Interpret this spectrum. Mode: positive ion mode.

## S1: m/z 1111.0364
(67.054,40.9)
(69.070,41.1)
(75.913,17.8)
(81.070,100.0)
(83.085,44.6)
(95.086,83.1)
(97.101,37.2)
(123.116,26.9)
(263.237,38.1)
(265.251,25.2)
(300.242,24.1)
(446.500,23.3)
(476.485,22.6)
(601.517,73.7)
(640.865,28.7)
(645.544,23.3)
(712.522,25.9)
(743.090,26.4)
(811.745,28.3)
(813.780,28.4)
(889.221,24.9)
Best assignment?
Ion formula probably C72H136NO6+. The call may need more than this one scan. Retention 26.5 min. CE 27.5.
Annotated peaks: m/z 67.054 C5H7+; m/z 69.070 C5H9+; m/z 81.070 C6H9+; m/z 83.085 C6H11+; m/z 95.086 C7H11+; m/z 97.101 C7H13+; m/z 123.116 C9H15+; m/z 263.237 C18H31O+; m/z 645.544 C41H73O5+

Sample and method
Instrument: Thermo Q Exactive Orbitrap
Run type: pooled QC
Method: positive mode
This injection: material: Heart; genotype: WT; sample source: Heart; treatment: High Fat Diet
Project: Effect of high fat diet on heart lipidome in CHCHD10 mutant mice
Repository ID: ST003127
